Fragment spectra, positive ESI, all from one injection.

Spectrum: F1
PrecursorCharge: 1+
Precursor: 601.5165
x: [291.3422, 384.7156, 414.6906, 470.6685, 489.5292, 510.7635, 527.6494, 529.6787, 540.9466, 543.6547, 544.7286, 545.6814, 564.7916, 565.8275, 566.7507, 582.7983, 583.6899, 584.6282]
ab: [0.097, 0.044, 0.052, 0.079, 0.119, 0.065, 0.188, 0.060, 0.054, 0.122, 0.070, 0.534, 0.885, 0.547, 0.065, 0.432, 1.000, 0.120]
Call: Composition C39H69O4+; not identified further. A better scan would help confirm this. Some main peaks are unassigned, so the spectrum may be mixed. tR 47.4 min.

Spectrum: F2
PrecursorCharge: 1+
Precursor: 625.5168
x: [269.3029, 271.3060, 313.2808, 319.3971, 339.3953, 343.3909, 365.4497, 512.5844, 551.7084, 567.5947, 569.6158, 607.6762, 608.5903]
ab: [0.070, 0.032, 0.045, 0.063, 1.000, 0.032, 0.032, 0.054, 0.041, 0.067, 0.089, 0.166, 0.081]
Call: Composition C41H69O4+; not identified further. A better scan would help confirm this. tR 47.4 min.

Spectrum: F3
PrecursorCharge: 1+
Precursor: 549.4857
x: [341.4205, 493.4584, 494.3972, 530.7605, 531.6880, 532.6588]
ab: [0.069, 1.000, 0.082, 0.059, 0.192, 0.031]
ann: [null, "C32H61O3+", null, null, null, null]
Call: C35H65O4+; most likely C35H66O5 as [M+H-H2O]+. No structure assigned. A better scan would help confirm this. tR 47.5 min.

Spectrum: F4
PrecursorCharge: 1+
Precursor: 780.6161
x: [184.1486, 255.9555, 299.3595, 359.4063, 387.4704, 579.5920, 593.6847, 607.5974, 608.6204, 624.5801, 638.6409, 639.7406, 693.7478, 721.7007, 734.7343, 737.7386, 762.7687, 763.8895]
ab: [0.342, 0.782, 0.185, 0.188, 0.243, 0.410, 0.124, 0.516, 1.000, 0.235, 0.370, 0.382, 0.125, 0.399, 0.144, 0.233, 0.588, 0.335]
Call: Composition C42H86NO11+; not identified further. A better scan would help confirm this. Some main peaks are unassigned, so the spectrum may be mixed. tR 47.5 min.

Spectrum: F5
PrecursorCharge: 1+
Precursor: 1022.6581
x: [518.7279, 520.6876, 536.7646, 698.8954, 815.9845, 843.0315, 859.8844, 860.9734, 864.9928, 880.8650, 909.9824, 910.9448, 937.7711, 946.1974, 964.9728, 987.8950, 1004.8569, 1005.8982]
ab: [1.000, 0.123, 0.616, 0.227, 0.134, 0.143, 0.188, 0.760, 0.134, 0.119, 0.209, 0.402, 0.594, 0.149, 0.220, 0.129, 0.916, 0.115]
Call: Best ion formula, uncertain: C52H96NO18+. A better scan would help confirm this. Some main peaks are unassigned, so the spectrum may be mixed. tR 47.6 min.

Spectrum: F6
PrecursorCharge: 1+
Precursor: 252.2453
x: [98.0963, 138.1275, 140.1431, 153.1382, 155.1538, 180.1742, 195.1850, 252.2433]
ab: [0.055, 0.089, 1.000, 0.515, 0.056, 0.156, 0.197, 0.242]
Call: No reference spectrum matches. Formula: undetermined. tR 47.6 min.

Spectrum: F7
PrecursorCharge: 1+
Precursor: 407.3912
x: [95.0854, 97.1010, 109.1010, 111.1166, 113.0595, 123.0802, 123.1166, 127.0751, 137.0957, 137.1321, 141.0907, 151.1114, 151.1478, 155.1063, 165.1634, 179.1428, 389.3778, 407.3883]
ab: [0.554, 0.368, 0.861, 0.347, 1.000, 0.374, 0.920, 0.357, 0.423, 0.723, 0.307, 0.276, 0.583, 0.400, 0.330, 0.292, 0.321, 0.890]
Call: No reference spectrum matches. Formula: undetermined. Low-mass fragments fit 165.1634 C12H21+, 151.1478 C11H19+, 137.1321 C10H17+, 123.1166 C9H15+, 111.1166 C8H15+, 109.1010 C8H13+, 97.1010 C7H13+, 95.0854 C7H11+. tR 47.6 min.

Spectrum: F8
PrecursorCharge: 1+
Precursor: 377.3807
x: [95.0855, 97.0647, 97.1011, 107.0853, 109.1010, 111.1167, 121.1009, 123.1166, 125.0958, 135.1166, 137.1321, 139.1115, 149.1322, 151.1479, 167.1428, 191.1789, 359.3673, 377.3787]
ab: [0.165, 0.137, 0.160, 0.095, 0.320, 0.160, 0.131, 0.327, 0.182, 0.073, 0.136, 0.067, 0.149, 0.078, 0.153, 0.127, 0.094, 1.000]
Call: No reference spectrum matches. Formula: undetermined. Low-mass fragments fit 151.1479 C11H19+, 149.1322 C11H17+, 137.1321 C10H17+, 135.1166 C10H15+, 123.1166 C9H15+, 121.1009 C9H13+, 111.1167 C8H15+, 109.1010 C8H13+, 107.0853 C8H11+, 97.1011 C7H13+, 95.0855 C7H11+. tR 47.7 min.

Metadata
Species: Homo sapiens
MS platform: LTQ Orbitrap Velos
Study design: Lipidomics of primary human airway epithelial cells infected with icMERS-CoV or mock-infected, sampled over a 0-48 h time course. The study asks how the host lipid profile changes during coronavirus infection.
This injection: method: lipidomics LC-MS/MS positive mode, HSS T3 column, LTQ Orbitrap Velos; treatment: icMERS-CoV infection; time: 12 h; material: primary human airway epithelial cells
Study: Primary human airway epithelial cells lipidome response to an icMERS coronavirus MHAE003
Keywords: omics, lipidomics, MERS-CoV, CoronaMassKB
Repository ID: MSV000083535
